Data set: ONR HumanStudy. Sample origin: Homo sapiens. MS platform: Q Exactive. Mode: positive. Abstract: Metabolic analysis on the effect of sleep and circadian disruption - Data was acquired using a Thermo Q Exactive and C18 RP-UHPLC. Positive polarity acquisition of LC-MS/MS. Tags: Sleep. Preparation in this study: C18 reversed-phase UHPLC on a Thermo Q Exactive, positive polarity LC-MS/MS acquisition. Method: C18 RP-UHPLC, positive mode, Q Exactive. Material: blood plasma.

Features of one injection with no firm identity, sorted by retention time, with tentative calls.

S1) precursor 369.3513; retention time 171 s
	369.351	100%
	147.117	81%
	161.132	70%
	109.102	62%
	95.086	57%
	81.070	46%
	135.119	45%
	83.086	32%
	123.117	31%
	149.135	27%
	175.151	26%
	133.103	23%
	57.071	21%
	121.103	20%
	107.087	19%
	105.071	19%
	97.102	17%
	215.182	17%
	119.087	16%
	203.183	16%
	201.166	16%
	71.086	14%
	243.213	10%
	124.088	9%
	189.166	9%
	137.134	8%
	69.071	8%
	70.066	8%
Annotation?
Composition C27H45+; not identified further. Class: Steroids and steroid derivatives. This scan alone may not settle the call.
Peaks: 57.071 C4H9+; 69.071 C5H9+; 71.086 C5H11+; 81.070 C6H9+; 83.086 C6H11+; 95.086 C7H11+; 97.102 C7H13+; 123.117 C9H15+; 147.117 C11H15+; 161.132 C12H17+; 369.351 C27H45+ precursor
Structure candidates for C27H48O2 [M+H-2H2O]+, most likely first: 5-beta-cholestan-3-beta,6-beta-diol, CC(C)CCCC(C)C1CCC2C3CC(O)C4CC(O)CCC4(C)C3CCC12C: 0.13; not listed: 0.87

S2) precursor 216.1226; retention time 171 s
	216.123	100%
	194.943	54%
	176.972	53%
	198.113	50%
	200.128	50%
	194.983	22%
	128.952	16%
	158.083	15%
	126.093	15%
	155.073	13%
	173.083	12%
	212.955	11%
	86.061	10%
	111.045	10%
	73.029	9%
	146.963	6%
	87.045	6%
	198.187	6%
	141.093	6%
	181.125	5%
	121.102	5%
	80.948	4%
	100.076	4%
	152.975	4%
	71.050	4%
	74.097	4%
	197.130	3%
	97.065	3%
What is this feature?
Best ion formula, uncertain: C10H18NO4+. This scan alone may not settle the call.

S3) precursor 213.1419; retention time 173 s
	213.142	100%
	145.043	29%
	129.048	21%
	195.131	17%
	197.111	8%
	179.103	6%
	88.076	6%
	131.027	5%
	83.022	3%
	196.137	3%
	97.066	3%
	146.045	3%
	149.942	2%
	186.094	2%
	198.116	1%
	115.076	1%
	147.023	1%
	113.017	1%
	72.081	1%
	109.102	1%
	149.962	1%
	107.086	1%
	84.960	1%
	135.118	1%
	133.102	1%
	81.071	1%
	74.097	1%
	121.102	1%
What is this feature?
Losses from the precursor: H2O to 195.131.

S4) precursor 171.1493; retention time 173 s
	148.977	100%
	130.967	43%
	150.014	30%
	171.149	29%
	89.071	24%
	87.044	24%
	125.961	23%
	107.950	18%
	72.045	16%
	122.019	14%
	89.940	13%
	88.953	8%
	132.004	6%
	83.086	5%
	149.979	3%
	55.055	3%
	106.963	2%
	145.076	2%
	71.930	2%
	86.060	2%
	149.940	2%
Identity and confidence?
Best ion formula, uncertain: C9H19N2O+. Some main peaks are unassigned, so the spectrum may be mixed.

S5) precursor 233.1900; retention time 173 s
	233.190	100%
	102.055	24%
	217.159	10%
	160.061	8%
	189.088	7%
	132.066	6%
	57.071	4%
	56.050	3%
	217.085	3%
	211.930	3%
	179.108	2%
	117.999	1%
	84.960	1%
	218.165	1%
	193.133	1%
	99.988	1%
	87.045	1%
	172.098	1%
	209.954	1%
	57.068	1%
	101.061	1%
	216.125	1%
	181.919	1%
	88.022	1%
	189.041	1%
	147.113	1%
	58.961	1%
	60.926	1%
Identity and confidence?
Best ion formula, uncertain: C16H25O+. The call may need more than this one scan.

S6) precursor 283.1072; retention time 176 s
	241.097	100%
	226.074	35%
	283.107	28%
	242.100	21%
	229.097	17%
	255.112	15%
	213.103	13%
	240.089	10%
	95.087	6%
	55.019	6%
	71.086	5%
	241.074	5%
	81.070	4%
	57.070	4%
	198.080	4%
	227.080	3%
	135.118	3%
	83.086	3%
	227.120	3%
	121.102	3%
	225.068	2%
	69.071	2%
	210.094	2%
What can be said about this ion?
Best ion formula, uncertain: C16H15N2O3+. This ion alone may not settle the call.
Peaks: 55.019 C3H3O+; 57.070 C4H9+; 81.070 C6H9+; 213.103 C13H13N2O+; 226.074 C13H10N2O2+•; 229.097 C13H13N2O2+; 241.097 C14H13N2O2+; 255.112 C15H15N2O2+; 283.107 C16H15N2O3+ precursor

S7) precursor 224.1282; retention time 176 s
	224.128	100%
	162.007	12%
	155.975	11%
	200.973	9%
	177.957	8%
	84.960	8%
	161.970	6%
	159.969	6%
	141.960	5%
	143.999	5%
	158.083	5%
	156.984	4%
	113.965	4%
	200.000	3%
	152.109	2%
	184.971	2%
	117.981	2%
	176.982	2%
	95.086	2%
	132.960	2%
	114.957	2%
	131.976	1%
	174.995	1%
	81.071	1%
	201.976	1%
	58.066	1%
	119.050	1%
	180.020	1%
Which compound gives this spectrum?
Losses from the precursor: C5H7NO3 to 95.086. Fragments with one fitting formula: 95.086 C7H11+, 81.071 C6H9+, 58.066 C3H8N+.

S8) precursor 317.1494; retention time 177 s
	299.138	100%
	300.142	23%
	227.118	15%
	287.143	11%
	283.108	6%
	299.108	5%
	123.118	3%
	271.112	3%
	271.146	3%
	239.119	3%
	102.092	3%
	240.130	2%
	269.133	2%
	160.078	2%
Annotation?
Best ion formula, uncertain: C17H21N2O4+.
Peaks: 227.118 C14H15N2O+; 283.108 C16H15N2O3+; 299.138 C17H19N2O3+

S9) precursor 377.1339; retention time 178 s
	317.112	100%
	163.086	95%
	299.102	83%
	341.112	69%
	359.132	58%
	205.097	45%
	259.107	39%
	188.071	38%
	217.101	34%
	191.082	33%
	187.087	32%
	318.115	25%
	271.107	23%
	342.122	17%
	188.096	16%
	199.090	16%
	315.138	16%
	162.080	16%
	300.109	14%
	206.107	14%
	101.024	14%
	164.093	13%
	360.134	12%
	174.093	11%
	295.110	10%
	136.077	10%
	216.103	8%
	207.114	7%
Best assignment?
Reads as calcium adduct ion (CaC18H27NO3S+).

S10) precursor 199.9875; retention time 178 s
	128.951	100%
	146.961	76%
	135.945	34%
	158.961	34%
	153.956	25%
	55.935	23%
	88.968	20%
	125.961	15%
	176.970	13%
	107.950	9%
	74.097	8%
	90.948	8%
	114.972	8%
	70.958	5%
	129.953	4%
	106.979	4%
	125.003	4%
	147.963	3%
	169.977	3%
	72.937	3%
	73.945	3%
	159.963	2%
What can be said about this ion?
Reads as inorganic or metal-containing ion.

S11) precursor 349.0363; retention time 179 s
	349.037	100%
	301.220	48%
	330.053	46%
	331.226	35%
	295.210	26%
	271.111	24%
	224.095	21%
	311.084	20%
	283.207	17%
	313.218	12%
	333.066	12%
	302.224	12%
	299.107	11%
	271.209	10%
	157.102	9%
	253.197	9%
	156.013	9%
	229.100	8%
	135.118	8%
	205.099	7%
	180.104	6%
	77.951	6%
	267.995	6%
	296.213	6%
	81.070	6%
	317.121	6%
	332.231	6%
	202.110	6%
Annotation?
Best ion formula, uncertain: C12H14KN4O4S+. This scan alone may not settle the call. Some main peaks are unassigned, so the spectrum may be mixed.

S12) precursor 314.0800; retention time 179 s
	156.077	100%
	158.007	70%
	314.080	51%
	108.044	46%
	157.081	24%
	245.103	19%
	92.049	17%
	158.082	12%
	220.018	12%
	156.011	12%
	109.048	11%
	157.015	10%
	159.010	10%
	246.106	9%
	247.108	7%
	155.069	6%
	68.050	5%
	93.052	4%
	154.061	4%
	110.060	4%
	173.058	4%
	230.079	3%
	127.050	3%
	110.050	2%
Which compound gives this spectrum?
Formula candidates: C12H16N3O5S+ (81% of fragment height). Fragments with one fitting formula: 92.049 C6H6N+.

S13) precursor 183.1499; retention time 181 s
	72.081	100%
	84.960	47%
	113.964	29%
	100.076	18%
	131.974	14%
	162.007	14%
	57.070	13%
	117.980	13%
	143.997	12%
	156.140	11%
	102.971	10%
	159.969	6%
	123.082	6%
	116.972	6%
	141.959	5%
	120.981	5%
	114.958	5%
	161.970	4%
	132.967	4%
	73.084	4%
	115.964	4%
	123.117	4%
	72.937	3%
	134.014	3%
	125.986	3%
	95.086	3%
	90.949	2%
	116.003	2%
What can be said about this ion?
Likely formula C10H18N2O ([M+H]+, ion C10H19N2O+). Some main peaks are unassigned, so the spectrum may be mixed.

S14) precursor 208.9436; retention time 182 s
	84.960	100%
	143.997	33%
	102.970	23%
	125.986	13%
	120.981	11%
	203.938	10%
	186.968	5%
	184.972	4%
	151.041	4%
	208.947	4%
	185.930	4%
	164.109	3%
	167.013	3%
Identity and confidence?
Reads as inorganic or metal-containing ion.

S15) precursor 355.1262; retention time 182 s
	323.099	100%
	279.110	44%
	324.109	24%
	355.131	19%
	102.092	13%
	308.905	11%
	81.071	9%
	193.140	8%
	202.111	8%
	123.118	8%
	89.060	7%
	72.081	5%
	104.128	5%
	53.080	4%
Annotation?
Likely formula C17H20N2O5 ([M+Na]+, ion C17H20N2NaO5+).
Peaks: 72.081 C4H10N+; 81.071 C6H9+; 102.092 C5H12NO+; 279.110 C15H16N2NaO2+; 323.099 C16H16N2NaO4+; 324.109 C16H17N2NaO4+•
